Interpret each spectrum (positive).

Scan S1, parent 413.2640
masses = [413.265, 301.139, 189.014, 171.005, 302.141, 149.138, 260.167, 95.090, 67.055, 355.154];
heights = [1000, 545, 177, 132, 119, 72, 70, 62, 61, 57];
ann = ["precursor", "C16H22NaO4+", "C8H6NaO4+", "", "", "", "", "", "C5H7+", ""]
Interpretation: [M+Na]+ of C24H38O4; a weak lead is Diisooctyl phthalate, CC(C)CCCCCOC(=O)c1ccccc1C(=O)OCCCCCC(C)C or something close to it. Confidence 0.58. RT 9.9 min.
Chance of each structure for C24H38O4 [M+Na]+: Diisooctyl phthalate, CC(C)CCCCCOC(=O)c1ccccc1C(=O)OCCCCCC(C)C (38%); Dioctyl Phthalate, CCCCCCCCOC(=O)c1ccccc1C(=O)OCCCCCCCC (20%); 2-O-(2-ethylhexyl) 1-O-octyl benzene-1,2-dicarboxylate, CCCCCCCCOC(=O)c1ccccc1C(=O)OCC(CC)CCCC (5%); CCCCCCC(C)OC(=O)c1ccccc1C(=O)OC(C)CCCCCC (4%); not listed (33%)

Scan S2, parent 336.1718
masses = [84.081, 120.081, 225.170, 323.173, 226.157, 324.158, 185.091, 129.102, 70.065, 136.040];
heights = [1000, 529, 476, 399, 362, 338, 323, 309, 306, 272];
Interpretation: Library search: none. No confident formula. Fragments with one fitting formula: 120.081 C8H10N+, 84.081 C5H10N+, 70.065 C4H8N+. Commonly read as 120.081 (phenylalanine immonium), 84.081 (lysine or pipecolate immonium), 70.065 (proline immonium), though other structures fit. RT 0.5 min.

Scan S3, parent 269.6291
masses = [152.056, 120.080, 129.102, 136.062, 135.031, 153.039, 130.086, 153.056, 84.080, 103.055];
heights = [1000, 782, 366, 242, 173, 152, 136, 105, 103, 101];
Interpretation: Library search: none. No confident formula. RT 0.8 min.

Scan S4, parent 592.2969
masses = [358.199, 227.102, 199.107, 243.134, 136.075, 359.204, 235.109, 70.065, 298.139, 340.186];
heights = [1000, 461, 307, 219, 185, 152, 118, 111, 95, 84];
ann = ["", "C10H15N2O4+", "C9H15N2O3+", "C11H19N2O4+", "C8H10NO+", "", "", "C4H8N+", "C13H20N3O5+", "C16H26N3O5+"]
Interpretation: C28H42N5O9+; most likely C28H41N5O9 as [M+H]+. No structure assigned. Likely class: Polypeptides. Confidence 0.87. RT 2.9 min.
Chance of each structure for C28H41N5O9 [M+H]+: CCC(C)C(NC(=O)C(CCC(=O)O)NC(=O)C1CCCN1C(=O)C(C)NC(=O)C(N)Cc1ccc(O)cc1)C(=O)O (17%); CC(C)CC(NC(=O)C(CCC(=O)O)NC(=O)C1CCCN1C(=O)C(C)NC(=O)C(N)Cc1ccc(O)cc1)C(=O)O (in silico) (9%); not listed (74%)

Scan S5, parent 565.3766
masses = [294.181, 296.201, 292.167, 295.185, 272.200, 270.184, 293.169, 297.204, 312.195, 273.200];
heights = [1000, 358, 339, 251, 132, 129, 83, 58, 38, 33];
ann = ["C18H25NNaO+", "C20H26NO+", "", "", "C18H26NO+", "", "", "", "", ""]
Interpretation: Best ion formula, uncertain: C36H50N2NaO2+. Confidence 0.79. RT 6.4 min.

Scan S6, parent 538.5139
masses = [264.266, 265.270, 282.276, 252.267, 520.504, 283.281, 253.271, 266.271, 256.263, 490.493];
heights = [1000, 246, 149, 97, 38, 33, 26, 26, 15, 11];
ann = ["C18H34N+", "", "", "C17H34N+", "", "", "", "", "", ""]
Interpretation: Likely the lipid Cer 34:1;O2 (C34H67NO3, [M+H]+). This scan alone may not settle the call. Confidence 0.73. RT 12.2 min.

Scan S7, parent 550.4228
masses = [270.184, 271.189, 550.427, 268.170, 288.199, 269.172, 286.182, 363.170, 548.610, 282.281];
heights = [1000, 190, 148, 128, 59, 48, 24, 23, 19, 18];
ann = ["C18H24NO+", "", "precursor", "C18H22NO+", "", "", "", "", "", ""]
Interpretation: Best ion formula, uncertain: C36H56NO3+. Confidence 0.53. RT 10.4 min.
Chance of each structure for C36H55NO3 [M+H]+: CCCCCC=CCC=CCCCCCCCC(=O)OCCCCCCCCCc1cc(=O)c2ccccc2[nH]1 (in silico) (11%); not listed (89%)

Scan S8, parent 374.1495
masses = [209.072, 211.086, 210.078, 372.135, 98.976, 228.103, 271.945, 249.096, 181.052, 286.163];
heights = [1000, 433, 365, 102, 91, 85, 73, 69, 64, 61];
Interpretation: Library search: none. Formula candidates: C19H21FN3O4+ (score 0.19, explains 73%). RT 3.8 min.

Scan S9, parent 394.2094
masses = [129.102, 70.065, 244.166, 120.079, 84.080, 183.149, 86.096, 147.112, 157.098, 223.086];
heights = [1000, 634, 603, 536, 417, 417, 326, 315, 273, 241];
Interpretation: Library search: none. No confident formula. Fragments with one fitting formula: 86.096 C5H12N+, 84.080 C5H10N+, 70.065 C4H8N+. Commonly read as 86.096 (leucine or isoleucine immonium), 84.080 (lysine or pipecolate immonium), 70.065 (proline immonium), though other structures fit. RT 2.3 min.

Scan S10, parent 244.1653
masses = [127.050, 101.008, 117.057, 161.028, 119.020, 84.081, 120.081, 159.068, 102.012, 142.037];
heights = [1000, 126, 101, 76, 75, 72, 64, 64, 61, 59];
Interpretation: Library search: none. No confident formula. Fragments with one fitting formula: 120.081 C8H10N+, 84.081 C5H10N+. RT 0.8 min.

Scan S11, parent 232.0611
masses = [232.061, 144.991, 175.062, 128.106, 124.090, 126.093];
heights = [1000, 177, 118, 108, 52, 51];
ann = ["precursor", "C3H6NaO3S+ (C4H9NO lost)", "", "C7H14NO+", "", ""]
Interpretation: [M+Na]+ of C7H15NO4S; best candidate, uncertain: 3[N-Morpholino]propane sulfonic acid, O=S(=O)(O)CCCN1CCOCC1. Confidence 0.68. RT 9.0 min.
Chance of each structure for C7H15NO4S [M+Na]+: 3[N-Morpholino]propane sulfonic acid, O=S(=O)(O)CCCN1CCOCC1 (68%); not listed (32%)

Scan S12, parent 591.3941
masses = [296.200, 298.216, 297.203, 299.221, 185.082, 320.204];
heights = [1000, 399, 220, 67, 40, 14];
ann = ["C20H26NO+", "C20H28NO+", "", "", "", ""]
Interpretation: Best ion formula, uncertain: C40H51N2O2+. Another ion of the same compound would help confirm this. Confidence 0.79. RT 6.6 min.

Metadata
Source: Pseudomonas aeruginosa
MS platform: impact
Time: 72 h
Medium: ASMDM artificial sputum medium
Setting: static 24-well plate, 37 C
Strain: PAO1
Porcine gastric mucin % w/v: 1
Project: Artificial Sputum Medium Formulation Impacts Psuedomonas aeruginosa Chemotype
